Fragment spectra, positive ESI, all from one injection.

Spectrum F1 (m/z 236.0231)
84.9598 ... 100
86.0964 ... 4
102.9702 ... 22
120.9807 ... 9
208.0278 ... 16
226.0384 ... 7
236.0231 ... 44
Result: Probably not a sample metabolite as such: calcium adduct ion, CaC9H10NO4+. (p = 0.57). Retention time: 148 s.

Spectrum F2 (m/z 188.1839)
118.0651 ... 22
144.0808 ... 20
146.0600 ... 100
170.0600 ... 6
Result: Tentative composition C10H23N2O+. The selected precursor is its M+1 isotope peak. Retention time: 56 s.

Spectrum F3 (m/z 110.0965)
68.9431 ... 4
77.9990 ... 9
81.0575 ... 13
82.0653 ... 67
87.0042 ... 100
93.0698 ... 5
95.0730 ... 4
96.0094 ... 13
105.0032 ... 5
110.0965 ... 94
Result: Ion C7H12N+, likely [M+H]+ of C7H11N; structure open. Retention time: 130 s.

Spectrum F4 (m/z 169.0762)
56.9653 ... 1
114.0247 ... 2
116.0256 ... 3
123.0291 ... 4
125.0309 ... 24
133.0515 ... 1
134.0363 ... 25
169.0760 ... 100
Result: Tentative composition C11H9N2+. Another ion of the same compound would help confirm this. Retention time: 144 s.

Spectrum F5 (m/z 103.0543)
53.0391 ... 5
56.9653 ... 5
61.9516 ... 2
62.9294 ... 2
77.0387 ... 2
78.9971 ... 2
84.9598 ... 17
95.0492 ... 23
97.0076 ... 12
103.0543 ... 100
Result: Ion formula C8H7+; adduct and structure open. This scan alone may not settle the call. Retention time: 30 s.

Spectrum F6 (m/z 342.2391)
50.9000 ... 5
62.9480 ... 6
70.0654 ... 12 C4H8N+
86.0965 ... 100 C5H12N+
116.0705 ... 54 C5H10NO2+
199.1803 ... 47 C11H23N2O+ (loss of C6H9NO3)
227.1754 ... 21 C12H23N2O2+ (loss of C5H9NO2)
250.2417 ... 7
301.0724 ... 8
Result: Tentatively Ile-Ile-Pro, CCC(C)C(N)C(=O)NC(C(=O)N1CCCC1C(=O)O)C(C)CC or a related isomer (C17H31N3O4, [M+H]+). Likely class: Carboxylic acids and derivatives. (p = 0.52). Retention time: 144 s.
Structure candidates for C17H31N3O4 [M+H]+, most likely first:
  25% Ile-Ile-Pro, CCC(C)C(N)C(=O)NC(C(=O)N1CCCC1C(=O)O)C(C)CC
  8% Ile-Leu-Pro, CCC(C)C(N)C(=O)NC(CC(C)C)C(=O)N1CCCC1C(=O)O
  5% Leu-Ile-Pro, CCC(C)C(NC(=O)C(N)CC(C)C)C(=O)N1CCCC1C(=O)O
  5% Leu-Leu-Pro, CC(C)CC(N)C(=O)NC(CC(C)C)C(=O)N1CCCC1C(=O)O
  57% other

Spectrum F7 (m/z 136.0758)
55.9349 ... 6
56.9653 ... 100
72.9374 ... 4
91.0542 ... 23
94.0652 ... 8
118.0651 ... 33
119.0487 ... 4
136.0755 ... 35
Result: Ion formula C8H10NO+; adduct and structure open. Retention time: 39 s.

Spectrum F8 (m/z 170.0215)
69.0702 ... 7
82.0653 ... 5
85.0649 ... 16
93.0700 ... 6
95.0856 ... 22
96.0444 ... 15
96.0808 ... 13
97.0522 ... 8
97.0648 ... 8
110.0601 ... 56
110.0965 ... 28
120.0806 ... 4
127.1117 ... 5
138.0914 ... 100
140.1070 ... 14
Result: Ion formula C8H5NNaO2+; adduct and structure open. Another ion of the same compound would help confirm this. Some main peaks are unassigned, so the spectrum may be mixed. Retention time: 130 s.

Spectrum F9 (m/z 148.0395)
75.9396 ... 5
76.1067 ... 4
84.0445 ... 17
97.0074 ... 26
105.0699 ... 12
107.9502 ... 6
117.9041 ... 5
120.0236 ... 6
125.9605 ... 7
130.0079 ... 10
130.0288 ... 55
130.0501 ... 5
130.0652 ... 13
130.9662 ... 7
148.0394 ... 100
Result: Ion C8H6NO2+, likely [M+H]+ of C8H5NO2; structure open. Retention time: 139 s.

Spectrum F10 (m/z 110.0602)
77.9990 ... 10
80.0497 ... 4 C5H6N+ (loss of CH2O)
81.0575 ... 19
82.0653 ... 100 C5H8N+ (loss of CO)
87.0041 ... 93
93.0700 ... 8
95.0729 ... 6
96.0093 ... 9
110.0601 ... 52 C6H8NO+ precursor
Result: Tentative composition C6H8NO+. (p = 0.89). Retention time: 131 s.

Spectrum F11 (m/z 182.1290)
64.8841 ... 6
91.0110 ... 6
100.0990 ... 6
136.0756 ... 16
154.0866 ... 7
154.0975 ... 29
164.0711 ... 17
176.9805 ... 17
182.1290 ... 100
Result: Ion formula C9H16N3O+; adduct and structure open. This scan alone may not settle the call. Retention time: 44 s.

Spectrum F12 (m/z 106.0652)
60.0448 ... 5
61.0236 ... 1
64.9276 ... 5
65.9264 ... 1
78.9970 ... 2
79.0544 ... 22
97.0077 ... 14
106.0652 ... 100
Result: Ion formula C7H8N+; adduct and structure open. Retention time: 144 s.

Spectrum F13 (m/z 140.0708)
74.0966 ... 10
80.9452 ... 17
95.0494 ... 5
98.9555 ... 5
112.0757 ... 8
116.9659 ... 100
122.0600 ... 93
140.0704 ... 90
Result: Ion formula C7H10NO2+; adduct and structure open. This scan alone may not settle the call. Retention time: 35 s.

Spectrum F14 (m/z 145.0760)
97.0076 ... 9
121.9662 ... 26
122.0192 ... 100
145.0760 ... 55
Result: Tentative composition C9H9N2+. May be an in-source fragment. Some main peaks are unassigned, so the spectrum may be mixed. Retention time: 34 s.

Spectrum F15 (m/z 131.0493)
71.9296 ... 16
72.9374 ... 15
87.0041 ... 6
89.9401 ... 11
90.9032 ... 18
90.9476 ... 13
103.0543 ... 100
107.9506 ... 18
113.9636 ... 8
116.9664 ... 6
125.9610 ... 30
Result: Tentatively Cinnamic acid, O=C(O)C=Cc1ccccc1 (C9H8O2, [M+H-H2O]+). Some main peaks are unassigned, so the spectrum may be mixed. Retention time: 31 s.

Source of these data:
Source given for the study: environmental samples
MS platform: Q Exactive
Preparation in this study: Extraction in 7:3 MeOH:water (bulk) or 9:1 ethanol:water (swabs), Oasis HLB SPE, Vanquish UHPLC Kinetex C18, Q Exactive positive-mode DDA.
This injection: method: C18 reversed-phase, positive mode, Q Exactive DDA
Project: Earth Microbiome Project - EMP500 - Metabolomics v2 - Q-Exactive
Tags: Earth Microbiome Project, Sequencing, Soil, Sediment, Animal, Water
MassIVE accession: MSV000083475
